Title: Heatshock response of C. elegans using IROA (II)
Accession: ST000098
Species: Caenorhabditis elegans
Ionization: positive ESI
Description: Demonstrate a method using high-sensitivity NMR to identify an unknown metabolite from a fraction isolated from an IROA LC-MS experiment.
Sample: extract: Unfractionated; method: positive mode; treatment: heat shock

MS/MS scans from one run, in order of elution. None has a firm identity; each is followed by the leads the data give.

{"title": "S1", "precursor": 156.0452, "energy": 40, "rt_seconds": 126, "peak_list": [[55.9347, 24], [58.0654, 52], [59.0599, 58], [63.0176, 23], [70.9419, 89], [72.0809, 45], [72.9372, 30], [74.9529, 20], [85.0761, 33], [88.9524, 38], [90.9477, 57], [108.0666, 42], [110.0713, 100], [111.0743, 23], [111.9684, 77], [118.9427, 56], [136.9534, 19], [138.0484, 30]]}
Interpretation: Low-mass fragments fit 110.0713 C5H8N3+. The spectrum may be mixed.

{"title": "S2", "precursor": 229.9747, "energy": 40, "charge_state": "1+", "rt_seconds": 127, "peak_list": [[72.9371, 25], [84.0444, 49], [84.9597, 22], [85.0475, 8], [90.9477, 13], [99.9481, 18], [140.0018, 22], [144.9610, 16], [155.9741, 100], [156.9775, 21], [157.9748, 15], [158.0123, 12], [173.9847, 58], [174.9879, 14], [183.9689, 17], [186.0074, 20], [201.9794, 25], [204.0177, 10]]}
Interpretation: Losses from the precursor: CO to 201.9794, CH2O2 to 183.9689, C2H2O3 to 155.9741.

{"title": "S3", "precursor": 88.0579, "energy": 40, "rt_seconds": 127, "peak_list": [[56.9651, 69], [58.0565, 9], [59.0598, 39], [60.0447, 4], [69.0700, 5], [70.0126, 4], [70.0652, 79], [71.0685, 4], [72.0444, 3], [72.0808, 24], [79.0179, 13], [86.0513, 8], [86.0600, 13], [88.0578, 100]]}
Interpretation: Unassigned. The spectrum may be mixed.

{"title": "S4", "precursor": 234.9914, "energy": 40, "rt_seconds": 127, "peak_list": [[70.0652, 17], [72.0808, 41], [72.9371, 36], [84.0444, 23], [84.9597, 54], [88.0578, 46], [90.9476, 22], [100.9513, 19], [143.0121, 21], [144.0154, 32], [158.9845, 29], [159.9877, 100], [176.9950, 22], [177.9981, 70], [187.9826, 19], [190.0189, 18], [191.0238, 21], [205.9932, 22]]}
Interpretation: Not annotated.

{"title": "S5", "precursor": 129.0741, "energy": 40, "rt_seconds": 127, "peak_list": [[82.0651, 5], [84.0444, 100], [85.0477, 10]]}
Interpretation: Composition C6H10NO2+; not identified further. What was isolated is the M+1 isotope of that ion. Confidence 0.98. The spectrum may be mixed.

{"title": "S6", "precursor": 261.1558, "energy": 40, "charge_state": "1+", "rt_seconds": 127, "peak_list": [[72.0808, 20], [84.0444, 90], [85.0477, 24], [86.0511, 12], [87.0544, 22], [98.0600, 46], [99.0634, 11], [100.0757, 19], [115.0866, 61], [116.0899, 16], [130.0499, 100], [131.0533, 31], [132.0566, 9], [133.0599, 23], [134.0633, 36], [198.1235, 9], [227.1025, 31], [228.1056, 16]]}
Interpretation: Low-mass fragments fit 130.0499 C5H8NO3+, 115.0866 C5H11N2O+, 100.0757 C5H10NO+, 98.0600 C5H8NO+, 84.0444 C4H6NO+, 72.0808 C4H10N+.

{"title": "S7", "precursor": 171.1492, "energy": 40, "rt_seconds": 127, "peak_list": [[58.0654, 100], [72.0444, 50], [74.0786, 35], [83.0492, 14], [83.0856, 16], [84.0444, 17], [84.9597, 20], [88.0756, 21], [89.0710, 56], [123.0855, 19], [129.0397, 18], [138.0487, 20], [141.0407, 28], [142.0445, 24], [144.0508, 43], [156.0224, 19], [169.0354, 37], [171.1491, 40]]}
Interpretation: Tentative composition C9H19N2O+.

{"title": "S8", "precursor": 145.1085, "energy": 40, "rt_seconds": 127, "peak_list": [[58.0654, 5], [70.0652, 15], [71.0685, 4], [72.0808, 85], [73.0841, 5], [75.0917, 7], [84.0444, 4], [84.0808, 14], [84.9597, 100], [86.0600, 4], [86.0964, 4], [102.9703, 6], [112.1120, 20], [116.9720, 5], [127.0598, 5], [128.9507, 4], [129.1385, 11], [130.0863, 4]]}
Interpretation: Low-mass fragments fit 112.1120 C7H14N+, 84.0808 C5H10N+, 75.0917 C3H11N2+, 72.0808 C4H10N+, 70.0652 C4H8N+. The spectrum may be mixed.

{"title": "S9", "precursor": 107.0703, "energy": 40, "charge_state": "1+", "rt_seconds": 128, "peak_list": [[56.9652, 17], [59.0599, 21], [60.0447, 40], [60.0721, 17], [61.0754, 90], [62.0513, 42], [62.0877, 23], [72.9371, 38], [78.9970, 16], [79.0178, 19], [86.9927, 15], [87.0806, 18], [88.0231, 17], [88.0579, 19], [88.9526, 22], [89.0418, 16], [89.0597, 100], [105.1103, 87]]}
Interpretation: Composition C4H11O3+; not identified further. Much of the strong signal is not assigned to this ion.

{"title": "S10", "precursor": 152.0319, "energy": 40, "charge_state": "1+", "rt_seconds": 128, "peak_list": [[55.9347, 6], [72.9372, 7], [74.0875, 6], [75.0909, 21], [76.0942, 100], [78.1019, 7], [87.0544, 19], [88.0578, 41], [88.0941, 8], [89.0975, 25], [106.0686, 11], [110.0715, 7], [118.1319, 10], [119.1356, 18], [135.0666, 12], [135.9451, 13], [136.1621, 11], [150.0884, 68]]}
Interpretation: Unknown.

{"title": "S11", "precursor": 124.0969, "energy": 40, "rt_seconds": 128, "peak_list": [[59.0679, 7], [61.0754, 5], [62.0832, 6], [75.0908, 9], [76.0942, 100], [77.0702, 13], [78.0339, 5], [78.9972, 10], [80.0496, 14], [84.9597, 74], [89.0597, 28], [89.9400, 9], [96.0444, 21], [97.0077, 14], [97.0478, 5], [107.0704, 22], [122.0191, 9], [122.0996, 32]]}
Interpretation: Tentative composition C4H14NO3+. This ion alone may not settle the call. The spectrum may be mixed.

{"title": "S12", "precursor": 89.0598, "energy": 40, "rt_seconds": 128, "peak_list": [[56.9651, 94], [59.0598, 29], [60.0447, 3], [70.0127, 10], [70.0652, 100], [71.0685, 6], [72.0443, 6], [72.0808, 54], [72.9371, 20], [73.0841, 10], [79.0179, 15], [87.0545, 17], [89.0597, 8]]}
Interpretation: No confident match or formula.

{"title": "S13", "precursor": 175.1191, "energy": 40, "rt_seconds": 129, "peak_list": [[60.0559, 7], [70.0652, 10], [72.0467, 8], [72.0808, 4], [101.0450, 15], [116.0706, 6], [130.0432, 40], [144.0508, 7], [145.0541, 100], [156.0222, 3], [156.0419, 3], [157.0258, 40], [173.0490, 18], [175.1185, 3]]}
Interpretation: Low-mass fragments fit 116.0706 C5H10NO2+, 70.0652 C4H8N+. The spectrum may be mixed.

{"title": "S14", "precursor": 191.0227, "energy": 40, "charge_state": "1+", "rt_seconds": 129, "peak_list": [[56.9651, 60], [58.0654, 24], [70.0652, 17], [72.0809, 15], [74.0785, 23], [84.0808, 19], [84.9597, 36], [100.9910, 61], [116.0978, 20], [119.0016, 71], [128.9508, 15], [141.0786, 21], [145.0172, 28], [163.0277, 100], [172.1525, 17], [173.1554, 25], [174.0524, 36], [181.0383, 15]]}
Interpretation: Losses from the precursor: CO to 163.0277, CH2O2 to 145.0172. Low-mass fragments fit 70.0652 C4H8N+, 58.0654 C3H8N+.

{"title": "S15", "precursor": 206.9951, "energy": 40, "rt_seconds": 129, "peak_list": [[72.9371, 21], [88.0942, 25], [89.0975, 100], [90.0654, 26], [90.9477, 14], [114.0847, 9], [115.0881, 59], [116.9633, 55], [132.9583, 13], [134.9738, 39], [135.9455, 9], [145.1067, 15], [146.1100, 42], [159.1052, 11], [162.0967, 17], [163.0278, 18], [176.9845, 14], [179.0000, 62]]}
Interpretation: Losses from the precursor: CO to 179.0000, CH2O to 176.9845.

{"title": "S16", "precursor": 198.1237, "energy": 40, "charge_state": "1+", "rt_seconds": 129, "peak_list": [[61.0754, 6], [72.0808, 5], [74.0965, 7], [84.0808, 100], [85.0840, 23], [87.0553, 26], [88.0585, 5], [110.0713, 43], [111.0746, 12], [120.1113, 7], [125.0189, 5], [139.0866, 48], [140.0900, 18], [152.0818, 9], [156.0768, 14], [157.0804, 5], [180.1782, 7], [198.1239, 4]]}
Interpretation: Losses from the precursor: C3H6 to 156.0768. Low-mass fragments fit 156.0768 C6H10N3O2+, 152.0818 C7H10N3O+, 139.0866 C7H11N2O+, 110.0713 C5H8N3+, 87.0553 C3H7N2O+, 84.0808 C5H10N+, 74.0965 C4H12N+.

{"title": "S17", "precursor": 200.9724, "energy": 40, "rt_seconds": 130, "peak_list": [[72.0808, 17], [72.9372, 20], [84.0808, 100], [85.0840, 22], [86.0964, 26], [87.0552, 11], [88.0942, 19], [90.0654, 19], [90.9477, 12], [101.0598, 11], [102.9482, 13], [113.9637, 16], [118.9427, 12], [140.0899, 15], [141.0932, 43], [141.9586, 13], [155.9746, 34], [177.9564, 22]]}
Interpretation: Unassigned. The spectrum may be mixed.

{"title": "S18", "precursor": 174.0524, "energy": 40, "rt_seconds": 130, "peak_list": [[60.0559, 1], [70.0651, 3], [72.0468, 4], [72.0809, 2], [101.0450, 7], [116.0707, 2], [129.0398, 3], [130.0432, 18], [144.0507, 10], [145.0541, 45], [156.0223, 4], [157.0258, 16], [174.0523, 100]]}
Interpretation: Losses from the precursor: NH3 to 157.0258. Low-mass fragments fit 70.0651 C4H8N+.

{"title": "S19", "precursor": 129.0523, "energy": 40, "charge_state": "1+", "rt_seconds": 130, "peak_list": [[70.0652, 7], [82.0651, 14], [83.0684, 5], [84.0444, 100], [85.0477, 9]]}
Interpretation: Tentative composition C4H10NaO3+. This ion alone may not settle the call. Much of the strong signal is not assigned to this ion.

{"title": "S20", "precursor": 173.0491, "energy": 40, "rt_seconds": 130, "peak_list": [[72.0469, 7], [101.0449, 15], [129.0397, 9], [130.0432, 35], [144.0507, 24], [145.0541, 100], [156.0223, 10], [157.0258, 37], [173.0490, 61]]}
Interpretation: Losses from the precursor: NH3 to 156.0223, CO to 145.0541, HNCO to 130.0432.

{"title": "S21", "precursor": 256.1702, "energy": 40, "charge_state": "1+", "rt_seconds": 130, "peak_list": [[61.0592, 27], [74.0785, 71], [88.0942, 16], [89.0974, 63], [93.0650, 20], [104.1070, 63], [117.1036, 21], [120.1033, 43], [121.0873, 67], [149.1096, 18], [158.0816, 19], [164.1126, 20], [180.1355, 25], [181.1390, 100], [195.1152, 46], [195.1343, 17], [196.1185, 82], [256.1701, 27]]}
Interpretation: Losses from the precursor: C2H5NO2 to 181.1390. Low-mass fragments fit 104.1070 C5H14NO+.

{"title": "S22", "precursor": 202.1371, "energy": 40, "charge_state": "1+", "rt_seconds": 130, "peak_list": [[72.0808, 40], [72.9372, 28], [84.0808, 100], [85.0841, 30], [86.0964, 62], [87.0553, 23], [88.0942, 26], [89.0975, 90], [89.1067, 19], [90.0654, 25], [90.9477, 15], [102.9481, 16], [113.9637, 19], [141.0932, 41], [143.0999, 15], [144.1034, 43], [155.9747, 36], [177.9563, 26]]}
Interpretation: Low-mass fragments fit 86.0964 C5H12N+, 84.0808 C5H10N+, 72.0808 C4H10N+.

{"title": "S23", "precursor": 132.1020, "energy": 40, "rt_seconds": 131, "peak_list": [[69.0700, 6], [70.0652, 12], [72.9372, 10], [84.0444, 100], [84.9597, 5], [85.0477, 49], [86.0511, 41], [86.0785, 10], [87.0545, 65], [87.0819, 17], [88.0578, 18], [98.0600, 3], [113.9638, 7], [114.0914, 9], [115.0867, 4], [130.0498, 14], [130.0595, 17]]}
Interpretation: Composition C6H14NO2+; not identified further. Much of the strong signal is not assigned to this ion. The spectrum may be mixed.

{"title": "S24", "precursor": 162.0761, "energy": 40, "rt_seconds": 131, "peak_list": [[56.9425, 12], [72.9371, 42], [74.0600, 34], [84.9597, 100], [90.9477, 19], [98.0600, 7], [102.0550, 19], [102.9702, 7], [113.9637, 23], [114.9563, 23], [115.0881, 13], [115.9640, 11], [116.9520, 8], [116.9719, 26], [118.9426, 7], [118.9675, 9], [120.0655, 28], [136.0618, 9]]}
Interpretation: Low-mass fragments fit 136.0618 C5H6N5+, 120.0655 C4H10NO3+, 102.0550 C4H8NO2+, 98.0600 C5H8NO+, 74.0600 C3H8NO+. The spectrum may be mixed.

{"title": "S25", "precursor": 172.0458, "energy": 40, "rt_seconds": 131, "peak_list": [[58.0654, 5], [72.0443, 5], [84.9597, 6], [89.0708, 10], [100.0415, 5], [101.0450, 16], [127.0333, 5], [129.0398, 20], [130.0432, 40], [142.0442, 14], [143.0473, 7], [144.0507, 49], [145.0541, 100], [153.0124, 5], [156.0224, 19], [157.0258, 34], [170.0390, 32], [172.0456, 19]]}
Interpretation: Losses from the precursor: CO to 144.0507, HNCO to 129.0398.
